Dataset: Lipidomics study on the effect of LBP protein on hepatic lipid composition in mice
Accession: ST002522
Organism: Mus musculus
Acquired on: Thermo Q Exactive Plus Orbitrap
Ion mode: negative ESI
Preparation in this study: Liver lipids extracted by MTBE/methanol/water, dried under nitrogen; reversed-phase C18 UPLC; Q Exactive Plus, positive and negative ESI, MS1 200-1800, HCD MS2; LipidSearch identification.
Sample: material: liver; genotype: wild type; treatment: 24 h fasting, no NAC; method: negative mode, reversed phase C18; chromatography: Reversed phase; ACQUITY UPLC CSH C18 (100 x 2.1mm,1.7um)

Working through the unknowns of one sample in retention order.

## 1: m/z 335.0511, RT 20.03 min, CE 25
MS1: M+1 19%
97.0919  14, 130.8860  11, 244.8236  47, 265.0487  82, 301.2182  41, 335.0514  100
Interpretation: Likely Bisphenol AF, Oc1ccc(C(c2ccc(O)cc2)(C(F)(F)F)C(F)(F)F)cc1 (C15H10F6O2, [M-H]-).

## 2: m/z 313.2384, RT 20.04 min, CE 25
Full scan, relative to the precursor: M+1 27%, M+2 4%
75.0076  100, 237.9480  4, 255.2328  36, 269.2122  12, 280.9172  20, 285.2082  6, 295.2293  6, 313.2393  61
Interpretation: Likely formula C18H34O4 ([M-H]-, ion C18H33O4-).

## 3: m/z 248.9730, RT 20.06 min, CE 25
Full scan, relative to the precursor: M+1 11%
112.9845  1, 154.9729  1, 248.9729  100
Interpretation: Likely inorganic or metal-containing ion. This scan alone may not settle the call.

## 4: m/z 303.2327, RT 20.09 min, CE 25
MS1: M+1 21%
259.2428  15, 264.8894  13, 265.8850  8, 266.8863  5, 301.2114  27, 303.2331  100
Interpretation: Ion formula probably C20H31O2-.

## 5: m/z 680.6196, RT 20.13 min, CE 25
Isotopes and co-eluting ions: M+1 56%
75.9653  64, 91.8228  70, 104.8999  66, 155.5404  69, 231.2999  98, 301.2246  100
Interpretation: Ion formula probably C42H82NO5-. Much of the strong signal is not assigned to this ion.

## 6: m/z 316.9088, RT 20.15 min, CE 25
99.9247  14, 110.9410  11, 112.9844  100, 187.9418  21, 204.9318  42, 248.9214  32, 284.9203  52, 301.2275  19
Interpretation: Likely inorganic or metal-containing ion. The spectrum may be mixed.

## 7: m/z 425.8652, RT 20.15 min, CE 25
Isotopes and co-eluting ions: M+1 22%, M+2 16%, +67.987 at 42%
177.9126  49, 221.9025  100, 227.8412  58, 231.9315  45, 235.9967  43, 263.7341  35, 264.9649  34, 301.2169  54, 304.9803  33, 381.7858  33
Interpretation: Likely inorganic or metal-containing ion.

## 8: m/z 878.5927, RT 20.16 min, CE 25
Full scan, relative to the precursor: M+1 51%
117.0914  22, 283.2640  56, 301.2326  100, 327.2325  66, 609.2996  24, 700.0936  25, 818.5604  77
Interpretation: Composition C49H85NO10P-; not identified further. This scan alone may not settle the call.

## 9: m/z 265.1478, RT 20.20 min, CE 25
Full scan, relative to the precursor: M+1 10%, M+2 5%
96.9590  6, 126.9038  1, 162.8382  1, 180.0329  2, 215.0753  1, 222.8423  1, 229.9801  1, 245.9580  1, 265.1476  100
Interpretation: Ion formula probably C12H25O4S-. This scan alone may not settle the call.

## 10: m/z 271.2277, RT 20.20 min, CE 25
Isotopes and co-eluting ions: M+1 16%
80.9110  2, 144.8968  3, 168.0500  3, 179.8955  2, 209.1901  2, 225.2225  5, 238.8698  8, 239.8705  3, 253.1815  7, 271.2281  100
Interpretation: Ion formula probably C16H31O3-.

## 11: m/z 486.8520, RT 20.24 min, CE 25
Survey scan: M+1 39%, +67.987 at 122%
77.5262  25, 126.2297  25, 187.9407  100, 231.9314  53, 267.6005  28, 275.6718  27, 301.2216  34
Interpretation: Likely inorganic or metal-containing ion.

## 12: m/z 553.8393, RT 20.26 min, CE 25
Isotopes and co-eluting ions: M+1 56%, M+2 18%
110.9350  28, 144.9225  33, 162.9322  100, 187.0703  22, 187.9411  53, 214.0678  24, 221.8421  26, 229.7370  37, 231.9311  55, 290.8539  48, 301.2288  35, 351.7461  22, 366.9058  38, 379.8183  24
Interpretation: Likely inorganic or metal-containing ion.

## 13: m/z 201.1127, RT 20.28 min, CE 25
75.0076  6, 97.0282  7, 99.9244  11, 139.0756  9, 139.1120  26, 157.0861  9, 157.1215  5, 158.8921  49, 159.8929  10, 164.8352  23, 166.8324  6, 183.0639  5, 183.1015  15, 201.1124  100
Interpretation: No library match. No confident formula. Neutral losses: H2O to 183.1015. The spectrum may be mixed.

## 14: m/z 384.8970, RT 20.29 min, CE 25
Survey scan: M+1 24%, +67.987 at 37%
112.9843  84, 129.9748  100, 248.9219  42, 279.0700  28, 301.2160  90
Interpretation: Likely inorganic or metal-containing ion. This scan alone may not settle the call.

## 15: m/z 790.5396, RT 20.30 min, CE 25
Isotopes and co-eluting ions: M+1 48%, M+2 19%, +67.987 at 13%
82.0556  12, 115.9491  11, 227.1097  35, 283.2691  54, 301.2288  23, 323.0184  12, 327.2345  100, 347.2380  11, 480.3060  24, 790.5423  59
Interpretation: Composition C45H77NO8P-; not identified further.

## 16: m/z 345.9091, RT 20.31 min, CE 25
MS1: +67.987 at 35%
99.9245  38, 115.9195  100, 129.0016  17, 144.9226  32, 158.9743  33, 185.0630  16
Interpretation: Likely inorganic or metal-containing ion.

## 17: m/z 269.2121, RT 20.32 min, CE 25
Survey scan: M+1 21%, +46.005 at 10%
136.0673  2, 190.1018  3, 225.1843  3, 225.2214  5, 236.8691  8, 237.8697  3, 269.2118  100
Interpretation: Ion formula probably C16H29O3-. This scan alone may not settle the call.

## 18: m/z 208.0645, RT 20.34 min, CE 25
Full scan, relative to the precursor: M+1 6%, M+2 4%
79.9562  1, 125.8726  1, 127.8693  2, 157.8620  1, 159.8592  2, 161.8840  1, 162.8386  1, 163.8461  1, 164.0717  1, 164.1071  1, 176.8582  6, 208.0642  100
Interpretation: Likely inorganic or metal-containing ion.

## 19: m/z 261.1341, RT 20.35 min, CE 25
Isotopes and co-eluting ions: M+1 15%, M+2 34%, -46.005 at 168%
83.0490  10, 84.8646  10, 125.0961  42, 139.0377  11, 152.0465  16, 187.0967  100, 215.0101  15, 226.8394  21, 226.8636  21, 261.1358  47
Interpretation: Composition C12H21O6-; not identified further. This scan alone may not settle the call.

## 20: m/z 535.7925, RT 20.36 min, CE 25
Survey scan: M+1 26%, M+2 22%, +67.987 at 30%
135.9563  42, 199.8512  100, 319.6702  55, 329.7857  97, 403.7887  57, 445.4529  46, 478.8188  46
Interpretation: Likely inorganic or metal-containing ion.

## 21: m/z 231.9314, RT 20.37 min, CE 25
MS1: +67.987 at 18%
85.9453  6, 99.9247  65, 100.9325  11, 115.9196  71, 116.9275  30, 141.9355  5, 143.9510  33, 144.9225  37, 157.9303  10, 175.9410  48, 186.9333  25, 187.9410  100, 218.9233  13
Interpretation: Likely inorganic or metal-containing ion.

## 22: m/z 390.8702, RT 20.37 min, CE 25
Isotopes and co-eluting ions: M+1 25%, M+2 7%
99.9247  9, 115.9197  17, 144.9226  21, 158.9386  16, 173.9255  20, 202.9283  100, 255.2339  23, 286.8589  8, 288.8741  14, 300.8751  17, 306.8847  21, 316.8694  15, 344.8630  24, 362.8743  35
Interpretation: Likely inorganic or metal-containing ion.

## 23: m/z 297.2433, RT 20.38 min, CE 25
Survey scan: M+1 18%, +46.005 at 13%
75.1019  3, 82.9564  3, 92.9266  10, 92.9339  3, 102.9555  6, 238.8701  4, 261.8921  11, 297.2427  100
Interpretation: Ion formula probably C18H33O3-. This scan alone may not settle the call.

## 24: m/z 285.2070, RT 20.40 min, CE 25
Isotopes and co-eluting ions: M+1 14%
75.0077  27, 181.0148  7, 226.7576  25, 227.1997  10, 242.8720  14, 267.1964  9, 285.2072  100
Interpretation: Ion formula probably C16H29O4-.

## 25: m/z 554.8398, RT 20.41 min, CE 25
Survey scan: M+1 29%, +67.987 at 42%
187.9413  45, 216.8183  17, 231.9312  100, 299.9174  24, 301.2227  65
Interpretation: Likely inorganic or metal-containing ion.

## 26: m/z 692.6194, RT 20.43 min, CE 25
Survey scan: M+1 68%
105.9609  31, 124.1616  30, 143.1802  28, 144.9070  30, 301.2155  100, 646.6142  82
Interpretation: Ion formula probably C43H82NO5-.

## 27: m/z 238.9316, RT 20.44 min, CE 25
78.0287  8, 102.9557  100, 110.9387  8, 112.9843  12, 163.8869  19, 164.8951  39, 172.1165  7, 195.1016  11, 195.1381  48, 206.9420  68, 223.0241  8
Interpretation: Likely inorganic or metal-containing ion. The spectrum may be mixed.

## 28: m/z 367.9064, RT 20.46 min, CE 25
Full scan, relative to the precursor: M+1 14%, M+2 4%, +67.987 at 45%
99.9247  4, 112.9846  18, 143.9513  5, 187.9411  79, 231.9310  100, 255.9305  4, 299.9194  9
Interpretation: Likely inorganic or metal-containing ion.

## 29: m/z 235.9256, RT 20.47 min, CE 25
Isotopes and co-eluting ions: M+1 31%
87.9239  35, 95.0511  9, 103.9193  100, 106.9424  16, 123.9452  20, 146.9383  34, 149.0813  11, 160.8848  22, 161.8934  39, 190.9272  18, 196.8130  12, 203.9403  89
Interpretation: Likely inorganic or metal-containing ion.
